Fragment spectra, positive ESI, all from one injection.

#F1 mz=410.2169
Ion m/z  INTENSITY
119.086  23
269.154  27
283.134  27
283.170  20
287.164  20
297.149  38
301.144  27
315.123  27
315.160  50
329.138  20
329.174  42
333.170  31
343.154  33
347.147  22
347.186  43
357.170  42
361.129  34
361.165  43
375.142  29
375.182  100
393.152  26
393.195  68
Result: Precursor loses H2O + NH3 to 375.182. By mass alone: 119.086 C9H11+. tR 425 s.

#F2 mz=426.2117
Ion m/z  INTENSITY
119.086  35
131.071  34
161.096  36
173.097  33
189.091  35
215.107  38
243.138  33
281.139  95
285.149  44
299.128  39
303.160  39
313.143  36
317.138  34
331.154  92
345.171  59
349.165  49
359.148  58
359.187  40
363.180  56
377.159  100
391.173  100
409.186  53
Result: Likely formula C21H28O8 ([M+NH4]+, ion C21H32NO8+). tR 457 s.
Peaks: 119.086 C9H11+ | 131.071 C6H11O3+ | 161.096 C11H13O+ | 173.097 C12H13O+ | 189.091 C12H13O2+ | 215.107 C14H15O2+ | 243.138 C16H19O2+ | 281.139 C15H21O5+ | 285.149 C18H21O3+ | 299.128 C18H19O4+ | 303.160 C18H23O4+ | 317.138 C18H21O5+ | 345.171 C20H25O5+ | 349.165 C19H25O6+ | 409.186 C21H29O8+

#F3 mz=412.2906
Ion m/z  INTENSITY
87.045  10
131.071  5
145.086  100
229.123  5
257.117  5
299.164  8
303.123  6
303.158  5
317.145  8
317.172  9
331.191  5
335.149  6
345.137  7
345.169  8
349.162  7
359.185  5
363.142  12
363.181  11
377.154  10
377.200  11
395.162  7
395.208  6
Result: Ion formula probably C19H42NO8+. The call may need more than this one scan. tR 462 s.
Peaks: 87.045 C4H7O2+ | 131.071 C6H11O3+ | 145.086 C7H13O3+
Candidates for C19H38O8 [M+NH4]+, with the chance of each: CCCCOCCOCCOCCOCCOCCOCCC(=O)OCC 0.25 | not listed 0.75

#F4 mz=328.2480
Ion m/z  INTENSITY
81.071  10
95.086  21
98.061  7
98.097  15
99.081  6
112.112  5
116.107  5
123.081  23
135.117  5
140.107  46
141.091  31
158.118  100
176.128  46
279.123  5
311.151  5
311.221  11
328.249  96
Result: [M+H]+ of C18H33NO4; a weak lead is CC(C)CC1NC(=O)CCCCCCCC(C)OC(=O)CC1O or something close to it. tR 472 s.
Peaks: 81.071 C6H9+ | 95.086 C7H11+ | 98.061 C5H8NO+ | 98.097 C6H12N+ | 99.081 C6H11O+ | 112.112 C7H14N+ | 116.107 C6H14NO+ | 123.081 C8H11O+ | 135.117 C10H15+ | 140.107 C8H14NO+ | 141.091 C8H13O2+ | 158.118 C8H16NO2+ | 176.128 C8H18NO3+ | 328.249 C18H34NO4+ precursor

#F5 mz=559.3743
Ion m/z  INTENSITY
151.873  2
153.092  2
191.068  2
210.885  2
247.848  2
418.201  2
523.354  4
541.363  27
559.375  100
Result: Ion formula probably C32H51N2O6+. tR 484 s.

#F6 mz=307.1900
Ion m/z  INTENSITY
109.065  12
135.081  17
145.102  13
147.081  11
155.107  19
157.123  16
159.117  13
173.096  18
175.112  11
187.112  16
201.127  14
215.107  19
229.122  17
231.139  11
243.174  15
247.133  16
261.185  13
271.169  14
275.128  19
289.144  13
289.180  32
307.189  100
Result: Precursor loses H2O to 289.180, 2 H2O to 271.169, CH2O2 to 261.185, CH2O2 + H2O to 243.174. By mass alone: 173.096 C12H13O+, 157.123 C9H17O2+, 155.107 C9H15O2+, 145.102 C11H13+, 135.081 C9H11O+, 109.065 C7H9O+. tR 494 s.

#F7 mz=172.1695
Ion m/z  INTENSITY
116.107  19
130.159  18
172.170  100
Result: Likely formula C10H21NO ([M+H]+, ion C10H22NO+). Likely class: Carboxylic acids and derivatives. tR 495 s.
Peaks: 116.107 C6H14NO+ | 130.159 C8H20N+ | 172.170 C10H22NO+ precursor
Candidates for C10H21NO [M+H]+, with the chance of each: N,N-Dibutylacetamide, CCCCN(CCCC)C(C)=O 0.39 | not listed 0.61

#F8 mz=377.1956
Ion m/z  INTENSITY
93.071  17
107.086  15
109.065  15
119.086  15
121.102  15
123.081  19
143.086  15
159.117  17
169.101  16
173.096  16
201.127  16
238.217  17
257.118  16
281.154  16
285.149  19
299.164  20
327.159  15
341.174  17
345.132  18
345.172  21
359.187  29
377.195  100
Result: Likely formula C21H28O6 ([M+H]+, ion C21H29O6+). tR 498 s.
Peaks: 93.071 C7H9+ | 107.086 C8H11+ | 109.065 C7H9O+ | 119.086 C9H11+ | 121.102 C9H13+ | 123.081 C8H11O+ | 143.086 C11H11+ | 159.117 C12H15+ | 169.101 C13H13+ | 173.096 C12H13O+ | 201.127 C14H17O+ | 257.118 C16H17O3+ | 281.154 C19H21O2+ | 285.149 C18H21O3+ | 299.164 C19H23O3+ | 327.159 C20H23O4+ | 359.187 C21H27O5+ | 377.195 C21H29O6+ precursor
Candidates for C21H28O6 [M+H]+, with the chance of each: COC1C(O)(C(C)C)CC2OC23C2(C)CCC4=C(COC4=O)C2CC2OC213 0.08 | COC1C2(C(C)C)OC2C2OC23C2(C)CCC4=C(COC4=O)C2CCC13O 0.07 | picrasin B, COC1=C(C)C2CC(=O)OC3CC4C(C)CC(O)C(=O)C4(C)C(C1=O)C32C 0.07 | COC1CC2(C)C(CC3OC34C(O)C(C(C)C)CC3OC324)C2=C1C(=O)OC2 0.06 | COC12CC3OC3(C(C)C)C(O)C13OC3CC1C3=C(CCC12C)C(=O)OC3 0.05 | not listed 0.67

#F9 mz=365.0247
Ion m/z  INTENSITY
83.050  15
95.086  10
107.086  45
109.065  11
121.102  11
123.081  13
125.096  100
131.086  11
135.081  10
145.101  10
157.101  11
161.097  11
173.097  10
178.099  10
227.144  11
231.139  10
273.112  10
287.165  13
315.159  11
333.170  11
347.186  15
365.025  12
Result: By mass alone: 157.101 C12H13+, 145.101 C11H13+, 135.081 C9H11O+, 131.086 C10H11+, 125.096 C8H13O+, 123.081 C8H11O+, 121.102 C9H13+, 109.065 C7H9O+, 107.086 C8H11+, 95.086 C7H11+. tR 503 s.

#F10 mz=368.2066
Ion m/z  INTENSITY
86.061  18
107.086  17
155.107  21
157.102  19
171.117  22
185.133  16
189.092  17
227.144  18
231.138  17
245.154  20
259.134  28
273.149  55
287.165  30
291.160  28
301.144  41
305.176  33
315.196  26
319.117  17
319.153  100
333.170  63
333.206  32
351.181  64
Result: Likely formula C19H26O6 ([M+NH4]+, ion C19H30NO6+). tR 504 s.
Peaks: 107.086 C8H11+ | 155.107 C9H15O2+ | 157.102 C12H13+ | 171.117 C13H15+ | 185.133 C14H17+ | 189.092 C12H13O2+ | 227.144 C16H19O+ | 231.138 C15H19O2+ | 245.154 C16H21O2+ | 259.134 C16H19O3+ | 273.149 C17H21O3+ | 287.165 C18H23O3+ | 291.160 C17H23O4+ | 301.144 C18H21O4+ | 305.176 C18H25O4+ | 333.170 C19H25O5+ | 351.181 C19H27O6+

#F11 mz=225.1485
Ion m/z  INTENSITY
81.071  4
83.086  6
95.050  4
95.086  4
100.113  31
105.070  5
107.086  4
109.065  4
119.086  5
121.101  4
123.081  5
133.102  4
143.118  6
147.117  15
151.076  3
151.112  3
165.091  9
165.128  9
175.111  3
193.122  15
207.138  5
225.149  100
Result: Likely formula C13H20O3 ([M+H]+, ion C13H21O3+). tR 507 s.
Peaks: 81.071 C6H9+ | 83.086 C6H11+ | 95.050 C6H7O+ | 95.086 C7H11+ | 105.070 C8H9+ | 107.086 C8H11+ | 109.065 C7H9O+ | 119.086 C9H11+ | 121.101 C9H13+ | 123.081 C8H11O+ | 133.102 C10H13+ | 147.117 C11H15+ | 151.076 C9H11O2+ | 151.112 C10H15O+ | 165.091 C10H13O2+ | 165.128 C11H17O+ | 175.111 C12H15O+ | 193.122 C12H17O2+ | 207.138 C13H19O2+ | 225.149 C13H21O3+ precursor

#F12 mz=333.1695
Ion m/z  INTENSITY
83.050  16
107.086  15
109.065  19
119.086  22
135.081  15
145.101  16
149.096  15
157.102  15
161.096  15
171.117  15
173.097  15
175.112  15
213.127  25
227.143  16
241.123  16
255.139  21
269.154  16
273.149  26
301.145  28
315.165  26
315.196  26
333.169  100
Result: Composition C19H25O5+; not identified further. tR 508 s.
Peaks: 83.050 C5H7O+ | 107.086 C8H11+ | 109.065 C7H9O+ | 119.086 C9H11+ | 135.081 C9H11O+ | 145.101 C11H13+ | 149.096 C10H13O+ | 157.102 C12H13+ | 161.096 C11H13O+ | 171.117 C13H15+ | 173.097 C12H13O+ | 175.112 C12H15O+ | 213.127 C15H17O+ | 227.143 C16H19O+ | 241.123 C16H17O2+ | 255.139 C17H19O2+ | 269.154 C18H21O2+ | 273.149 C17H21O3+ | 333.169 C19H25O5+ precursor

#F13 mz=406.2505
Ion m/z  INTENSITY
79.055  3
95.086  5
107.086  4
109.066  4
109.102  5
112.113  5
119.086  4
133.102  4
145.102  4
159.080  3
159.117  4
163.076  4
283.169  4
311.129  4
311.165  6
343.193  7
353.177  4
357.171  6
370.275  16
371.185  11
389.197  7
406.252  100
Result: Precursor loses HCl to 370.275. By mass alone: 159.117 C12H15+, 145.102 C11H13+, 133.102 C10H13+, 119.086 C9H11+, 112.113 C7H14N+, 109.102 C8H13+, 107.086 C8H11+, 95.086 C7H11+, 79.055 C6H7+. tR 521 s.

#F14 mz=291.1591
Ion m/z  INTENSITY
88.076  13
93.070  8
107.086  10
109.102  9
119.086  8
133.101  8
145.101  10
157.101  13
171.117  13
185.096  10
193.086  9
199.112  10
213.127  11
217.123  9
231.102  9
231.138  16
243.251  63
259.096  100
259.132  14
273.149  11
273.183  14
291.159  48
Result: Composition C17H23O4+; not identified further. tR 533 s.

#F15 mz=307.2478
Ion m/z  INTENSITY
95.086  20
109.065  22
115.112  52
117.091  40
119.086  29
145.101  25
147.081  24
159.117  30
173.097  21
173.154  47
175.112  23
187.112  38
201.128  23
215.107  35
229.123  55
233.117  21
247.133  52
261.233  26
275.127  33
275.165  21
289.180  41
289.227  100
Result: Composition C16H35O5+; not identified further. This scan alone may not settle the call. tR 540 s.

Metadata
Mass spectrometer: Q Exactive
Run type: pooled QC
Method: acidic mobile phase
Title: 2D-DOM I
Keywords: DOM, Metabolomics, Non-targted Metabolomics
